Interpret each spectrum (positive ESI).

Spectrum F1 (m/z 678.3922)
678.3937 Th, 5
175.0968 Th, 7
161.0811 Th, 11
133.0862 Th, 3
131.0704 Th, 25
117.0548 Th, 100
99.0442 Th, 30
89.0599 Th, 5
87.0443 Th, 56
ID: Tentatively COC(=O)CCOCCOCCOCCOCCOCCOCCOCCOCCOCCOCCOCCOCC(=O)OC or a related isomer (C29H56O16, [M+NH4]+). Estimated probability 0.50. RT = 376 s.
Assigned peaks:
- 87.0443 C4H7O2+
- 89.0599 C4H9O2+
- 99.0442 C5H7O2+
- 117.0548 C5H9O3+
- 131.0704 C6H11O3+
- 161.0811 C7H13O4+
- 175.0968 C8H15O4+
- 678.3937 C29H60NO16+ (precursor)
Candidates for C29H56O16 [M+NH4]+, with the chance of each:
- COC(=O)CCOCCOCCOCCOCCOCCOCCOCCOCCOCCOCCOCCOCC(=O)OC (37%)
- COC(=O)CCOCCOCCOCCOCCOCCOCCOCCOCCOCCOCCOCCOCCC(=O)O (25%)
- CC(=O)OCCOCCOCCOCCOCCOCCOCCOCCOCCOCCOCCOCCOCCC(=O)O (7%)
- COC(=O)COCCOCCOCCOCCOCCOCCOCCOCCOCCOCCOCCOCCOC(C)=O (4%)
- other (27%)

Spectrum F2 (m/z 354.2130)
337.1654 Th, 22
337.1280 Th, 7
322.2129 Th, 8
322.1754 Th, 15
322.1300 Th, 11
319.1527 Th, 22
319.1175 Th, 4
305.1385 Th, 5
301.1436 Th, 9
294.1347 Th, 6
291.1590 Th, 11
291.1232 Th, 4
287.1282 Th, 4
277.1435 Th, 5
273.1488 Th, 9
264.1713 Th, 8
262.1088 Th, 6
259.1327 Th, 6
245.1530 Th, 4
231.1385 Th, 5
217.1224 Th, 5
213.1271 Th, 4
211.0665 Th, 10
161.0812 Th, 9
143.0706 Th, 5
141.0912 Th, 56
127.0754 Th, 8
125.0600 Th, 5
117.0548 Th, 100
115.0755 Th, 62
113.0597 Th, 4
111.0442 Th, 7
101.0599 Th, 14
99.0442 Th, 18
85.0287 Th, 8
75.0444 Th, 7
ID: Ion C15H32NO8+, likely [M+NH4]+ of C15H28O8; structure open. Estimated probability 0.87. RT = 377 s.
Assigned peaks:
- 75.0444 C3H7O2+
- 85.0287 C4H5O2+
- 99.0442 C5H7O2+
- 101.0599 C5H9O2+
- 111.0442 C6H7O2+
- 113.0597 C6H9O2+
- 115.0755 C6H11O2+
- 117.0548 C5H9O3+
- 125.0600 C7H9O2+
- 127.0754 C7H11O2+
- 141.0912 C8H13O2+
- 143.0706 C7H11O3+
- 161.0812 C7H13O4+

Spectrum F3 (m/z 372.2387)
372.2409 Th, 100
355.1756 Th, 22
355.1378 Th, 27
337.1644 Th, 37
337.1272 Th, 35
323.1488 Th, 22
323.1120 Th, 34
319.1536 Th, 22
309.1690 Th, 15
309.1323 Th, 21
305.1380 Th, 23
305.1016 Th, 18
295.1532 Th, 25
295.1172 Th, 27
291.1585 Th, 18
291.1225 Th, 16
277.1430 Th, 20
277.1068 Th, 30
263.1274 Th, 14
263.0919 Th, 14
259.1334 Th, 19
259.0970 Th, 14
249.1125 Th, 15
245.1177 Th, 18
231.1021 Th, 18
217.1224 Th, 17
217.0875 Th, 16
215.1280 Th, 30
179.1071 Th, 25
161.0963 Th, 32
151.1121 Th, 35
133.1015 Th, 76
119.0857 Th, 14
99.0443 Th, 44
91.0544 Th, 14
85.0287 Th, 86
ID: Small ions: 151.1121 C10H15O+, 133.1015 C10H13+, 119.0857 C9H11+, 99.0443 C5H7O2+, 91.0544 C7H7+, 85.0287 C4H5O2+. Tentative formulas, best first: C19H34NO6+ 0.15. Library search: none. RT = 378 s

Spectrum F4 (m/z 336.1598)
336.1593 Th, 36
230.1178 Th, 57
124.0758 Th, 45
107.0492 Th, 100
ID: Tentatively 2-[[bis[(2-hydroxyphenyl)methyl]amino]methyl]phenol, Oc1ccccc1CN(Cc1ccccc1O)Cc1ccccc1O or a related isomer (C21H21NO3, [M+H]+). Estimated probability 0.51. RT = 381 s.
Assigned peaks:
- 107.0492 C7H7O+
- 124.0758 C7H10NO+
- 230.1178 C14H16NO2+
- 336.1593 C21H22NO3+ (precursor)
Candidates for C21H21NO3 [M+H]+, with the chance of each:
- 2-[[bis[(2-hydroxyphenyl)methyl]amino]methyl]phenol, Oc1ccccc1CN(Cc1ccccc1O)Cc1ccccc1O (29%)
- other (71%)

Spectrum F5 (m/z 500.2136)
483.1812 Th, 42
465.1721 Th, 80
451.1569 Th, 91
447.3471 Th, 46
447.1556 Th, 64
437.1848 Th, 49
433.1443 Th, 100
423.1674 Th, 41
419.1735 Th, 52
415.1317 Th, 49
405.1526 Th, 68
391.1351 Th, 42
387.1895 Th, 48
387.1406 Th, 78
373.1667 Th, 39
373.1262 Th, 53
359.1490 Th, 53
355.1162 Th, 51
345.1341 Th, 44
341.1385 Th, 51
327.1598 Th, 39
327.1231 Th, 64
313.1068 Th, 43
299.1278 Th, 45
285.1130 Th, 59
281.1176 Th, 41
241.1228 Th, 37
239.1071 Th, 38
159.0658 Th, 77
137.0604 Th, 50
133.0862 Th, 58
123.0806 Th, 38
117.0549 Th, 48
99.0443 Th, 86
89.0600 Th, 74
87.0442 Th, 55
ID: Best ion formula, uncertain: C23H34NO11+. RT = 382 s

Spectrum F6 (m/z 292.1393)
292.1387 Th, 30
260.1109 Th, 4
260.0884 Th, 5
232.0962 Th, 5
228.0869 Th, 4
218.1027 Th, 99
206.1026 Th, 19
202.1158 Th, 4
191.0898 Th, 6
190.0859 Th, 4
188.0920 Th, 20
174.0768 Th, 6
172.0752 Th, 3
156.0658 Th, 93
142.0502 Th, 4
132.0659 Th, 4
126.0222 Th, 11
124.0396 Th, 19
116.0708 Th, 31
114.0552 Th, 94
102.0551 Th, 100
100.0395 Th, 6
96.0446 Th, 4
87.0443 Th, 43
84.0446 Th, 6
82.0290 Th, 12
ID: Ion C12H22NO7+, likely [M+H]+ of C12H21NO7; structure open. Estimated probability 0.88. RT = 382 s.
Assigned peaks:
- 82.0290 C4H4NO+
- 84.0446 C4H6NO+
- 87.0443 C4H7O2+
- 100.0395 C4H6NO2+
- 102.0551 C4H8NO2+
- 114.0552 C5H8NO2+
- 116.0708 C5H10NO2+
- 124.0396 C6H6NO2+
- 142.0502 C6H8NO3+
- 156.0658 C7H10NO3+
- 174.0768 C7H12NO4+
- 188.0920 C8H14NO4+
- 206.1026 C8H16NO5+
- 218.1027 C9H16NO5+
- 228.0869 C10H14NO5+
- 292.1387 C12H22NO7+ (precursor)

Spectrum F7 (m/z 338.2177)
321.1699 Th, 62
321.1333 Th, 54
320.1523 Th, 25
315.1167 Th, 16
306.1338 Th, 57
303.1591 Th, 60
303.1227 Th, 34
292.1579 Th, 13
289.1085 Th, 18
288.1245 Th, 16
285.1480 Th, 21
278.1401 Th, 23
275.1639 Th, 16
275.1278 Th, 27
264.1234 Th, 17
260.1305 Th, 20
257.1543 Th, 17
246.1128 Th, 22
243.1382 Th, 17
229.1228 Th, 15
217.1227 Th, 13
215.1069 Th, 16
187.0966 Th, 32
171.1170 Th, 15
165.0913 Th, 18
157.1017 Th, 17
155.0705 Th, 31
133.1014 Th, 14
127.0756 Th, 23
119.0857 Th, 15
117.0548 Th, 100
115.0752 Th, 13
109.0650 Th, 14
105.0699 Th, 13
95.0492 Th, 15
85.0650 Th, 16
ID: Best ion formula, uncertain: C15H32NO7+. The call may need more than this one scan. Much of the strong signal is not assigned to this ion. RT = 385 s

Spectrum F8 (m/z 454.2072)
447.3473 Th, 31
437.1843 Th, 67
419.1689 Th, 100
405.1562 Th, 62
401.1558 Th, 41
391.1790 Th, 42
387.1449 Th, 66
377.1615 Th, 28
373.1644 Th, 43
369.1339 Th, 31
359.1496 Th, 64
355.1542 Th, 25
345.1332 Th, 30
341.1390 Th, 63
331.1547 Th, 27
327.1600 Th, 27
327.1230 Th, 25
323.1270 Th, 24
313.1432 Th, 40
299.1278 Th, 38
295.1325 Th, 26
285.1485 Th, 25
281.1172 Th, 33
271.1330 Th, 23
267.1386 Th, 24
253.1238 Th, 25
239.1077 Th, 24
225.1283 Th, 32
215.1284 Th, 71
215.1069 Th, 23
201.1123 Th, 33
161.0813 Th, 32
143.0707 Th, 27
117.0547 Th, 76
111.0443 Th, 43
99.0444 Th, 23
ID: Best ion formula, uncertain: C22H32NO9+. Estimated probability 0.56. RT = 387 s.
Assigned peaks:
- 99.0444 C5H7O2+
- 111.0443 C6H7O2+
- 117.0547 C5H9O3+
- 143.0707 C7H11O3+
- 161.0813 C7H13O4+
- 201.1123 C10H17O4+
- 215.1069 C14H15O2+
- 215.1284 C11H19O4+
- 225.1283 C16H17O+
- 239.1077 C16H15O2+
- 271.1330 C17H19O3+
- 285.1485 C18H21O3+
- 295.1325 C19H19O3+
- 313.1432 C19H21O4+
- 327.1230 C19H19O5+
- 327.1600 C20H23O4+
- 331.1547 C19H23O5+
- 341.1390 C20H21O5+
- 345.1332 C19H21O6+
- 355.1542 C21H23O5+
- 359.1496 C20H23O6+
- 369.1339 C21H21O6+
- 373.1644 C21H25O6+
- 377.1615 C20H25O7+
- 387.1449 C21H23O7+
- 405.1562 C21H25O8+

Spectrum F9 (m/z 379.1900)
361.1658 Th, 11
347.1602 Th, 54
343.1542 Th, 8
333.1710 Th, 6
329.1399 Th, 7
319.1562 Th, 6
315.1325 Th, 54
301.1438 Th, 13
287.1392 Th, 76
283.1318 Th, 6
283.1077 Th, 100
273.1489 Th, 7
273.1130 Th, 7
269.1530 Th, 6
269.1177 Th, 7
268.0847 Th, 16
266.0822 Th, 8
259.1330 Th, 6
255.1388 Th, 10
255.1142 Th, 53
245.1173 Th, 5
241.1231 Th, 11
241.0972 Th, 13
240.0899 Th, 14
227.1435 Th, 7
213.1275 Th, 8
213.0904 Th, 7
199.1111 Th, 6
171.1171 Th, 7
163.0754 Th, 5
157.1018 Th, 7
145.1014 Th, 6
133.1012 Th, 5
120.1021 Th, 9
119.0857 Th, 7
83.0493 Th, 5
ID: Precursor loses C6H6 to 301.1438. Small ions: 171.1171 C13H15+, 157.1018 C12H13+, 145.1014 C11H13+, 133.1012 C10H13+, 120.1021 C5H14NO2+, 119.0857 C9H11+, 83.0493 C5H7O+. Formula: undetermined. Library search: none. RT = 390 s

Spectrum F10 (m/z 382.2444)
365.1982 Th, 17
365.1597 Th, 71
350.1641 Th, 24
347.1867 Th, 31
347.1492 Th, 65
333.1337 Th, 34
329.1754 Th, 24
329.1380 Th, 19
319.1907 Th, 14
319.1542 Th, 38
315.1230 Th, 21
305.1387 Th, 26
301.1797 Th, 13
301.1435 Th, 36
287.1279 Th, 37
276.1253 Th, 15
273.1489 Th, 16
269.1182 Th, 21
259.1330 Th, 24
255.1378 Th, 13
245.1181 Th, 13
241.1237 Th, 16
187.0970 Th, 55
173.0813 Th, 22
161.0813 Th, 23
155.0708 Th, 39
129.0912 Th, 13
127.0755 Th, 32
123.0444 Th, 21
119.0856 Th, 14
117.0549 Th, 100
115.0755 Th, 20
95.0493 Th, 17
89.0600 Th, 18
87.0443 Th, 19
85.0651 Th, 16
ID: Best ion formula, uncertain: C17H36NO8+. This ion alone may not settle the call. Much of the strong signal is not assigned to this ion. RT = 395 s

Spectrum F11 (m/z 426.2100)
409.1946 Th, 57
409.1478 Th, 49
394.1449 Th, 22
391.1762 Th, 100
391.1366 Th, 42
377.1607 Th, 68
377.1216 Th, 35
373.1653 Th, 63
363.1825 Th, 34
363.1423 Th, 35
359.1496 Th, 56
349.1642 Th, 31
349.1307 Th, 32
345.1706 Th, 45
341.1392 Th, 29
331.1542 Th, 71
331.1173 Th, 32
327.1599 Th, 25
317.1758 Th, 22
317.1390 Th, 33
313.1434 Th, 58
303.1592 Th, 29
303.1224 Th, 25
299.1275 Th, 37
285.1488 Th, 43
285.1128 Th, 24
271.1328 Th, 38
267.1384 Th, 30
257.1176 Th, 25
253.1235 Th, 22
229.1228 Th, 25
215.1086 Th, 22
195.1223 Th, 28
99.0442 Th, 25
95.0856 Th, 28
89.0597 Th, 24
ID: Small ions: 99.0442 C5H7O2+, 95.0856 C7H11+, 89.0597 C4H9O2+. Formula: undetermined. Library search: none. RT = 396 s

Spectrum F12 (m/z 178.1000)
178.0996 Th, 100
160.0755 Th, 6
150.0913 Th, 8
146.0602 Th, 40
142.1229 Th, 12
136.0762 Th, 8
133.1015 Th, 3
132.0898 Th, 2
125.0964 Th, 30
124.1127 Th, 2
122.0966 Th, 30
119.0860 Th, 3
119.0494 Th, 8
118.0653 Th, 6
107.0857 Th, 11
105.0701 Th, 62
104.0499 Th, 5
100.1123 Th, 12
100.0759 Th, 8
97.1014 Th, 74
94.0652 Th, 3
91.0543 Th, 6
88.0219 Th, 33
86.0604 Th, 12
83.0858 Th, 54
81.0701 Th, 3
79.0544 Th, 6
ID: Best ion formula, uncertain: C8H17ClNO+. This scan alone may not settle the call. RT = 397 s

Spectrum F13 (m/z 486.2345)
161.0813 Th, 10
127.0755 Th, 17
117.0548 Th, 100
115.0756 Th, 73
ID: Ion C23H36NO10+, likely [M+NH4]+ of C23H32O10; structure open. This scan alone may not settle the call. Estimated probability 0.92. RT = 398 s.
Assigned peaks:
- 115.0756 C6H11O2+
- 117.0548 C5H9O3+
- 127.0755 C7H11O2+
- 161.0813 C7H13O4+

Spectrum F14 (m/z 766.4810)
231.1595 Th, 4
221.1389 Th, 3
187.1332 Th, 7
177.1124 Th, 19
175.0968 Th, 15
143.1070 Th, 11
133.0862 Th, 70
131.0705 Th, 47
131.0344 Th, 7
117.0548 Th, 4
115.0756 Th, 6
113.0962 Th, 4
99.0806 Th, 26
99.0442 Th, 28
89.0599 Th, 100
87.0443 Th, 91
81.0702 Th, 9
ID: Ion C34H72NO17+, likely [M+NH4]+ of C34H68O17; structure open. Estimated probability 0.90. RT = 399 s.
Assigned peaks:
- 81.0702 C6H9+
- 87.0443 C4H7O2+
- 89.0599 C4H9O2+
- 99.0442 C5H7O2+
- 99.0806 C6H11O+
- 115.0756 C6H11O2+
- 117.0548 C5H9O3+
- 131.0344 C5H7O4+
- 131.0705 C6H11O3+
- 133.0862 C6H13O3+
- 143.1070 C8H15O2+
- 175.0968 C8H15O4+
- 177.1124 C8H17O4+
- 187.1332 C10H19O3+

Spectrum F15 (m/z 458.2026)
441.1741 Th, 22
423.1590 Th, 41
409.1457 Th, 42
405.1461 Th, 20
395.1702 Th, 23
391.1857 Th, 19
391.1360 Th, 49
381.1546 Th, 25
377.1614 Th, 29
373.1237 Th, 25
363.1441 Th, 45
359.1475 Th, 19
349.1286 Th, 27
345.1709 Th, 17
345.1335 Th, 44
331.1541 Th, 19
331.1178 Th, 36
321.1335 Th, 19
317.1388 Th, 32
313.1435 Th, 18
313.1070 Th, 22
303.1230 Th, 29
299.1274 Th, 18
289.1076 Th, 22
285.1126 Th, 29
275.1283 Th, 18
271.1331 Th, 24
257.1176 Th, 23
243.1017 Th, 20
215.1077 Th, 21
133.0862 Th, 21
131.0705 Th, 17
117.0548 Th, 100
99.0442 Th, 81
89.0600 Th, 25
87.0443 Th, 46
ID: Ion C21H32NO10+, likely [M+NH4]+ of C21H28O10; structure open. Estimated probability 0.88. RT = 401 s.
Assigned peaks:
- 87.0443 C4H7O2+
- 89.0600 C4H9O2+
- 99.0442 C5H7O2+
- 117.0548 C5H9O3+
- 131.0705 C6H11O3+
- 133.0862 C6H13O3+
- 215.1077 C14H15O2+
- 243.1017 C15H15O3+
- 275.1283 C16H19O4+
- 299.1274 C18H19O4+
- 313.1070 C18H17O5+
- 313.1435 C19H21O4+
- 317.1388 C18H21O5+
- 321.1335 C17H21O6+
- 331.1178 C18H19O6+
- 331.1541 C19H23O5+
- 345.1335 C19H21O6+
- 345.1709 C20H25O5+
- 349.1286 C18H21O7+
- 363.1441 C19H23O7+
- 377.1614 C20H25O7+
- 381.1546 C19H25O8+
- 391.1857 C17H29NO9+•
- 395.1702 C20H27O8+

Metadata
Source given for the study: environmental samples
MS platform: Q Exactive
Study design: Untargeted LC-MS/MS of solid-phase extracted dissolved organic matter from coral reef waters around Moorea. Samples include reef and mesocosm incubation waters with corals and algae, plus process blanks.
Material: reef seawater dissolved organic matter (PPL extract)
Setting: coral reef, Moorea
Extract: solid-phase extraction (PPL)
Dataset: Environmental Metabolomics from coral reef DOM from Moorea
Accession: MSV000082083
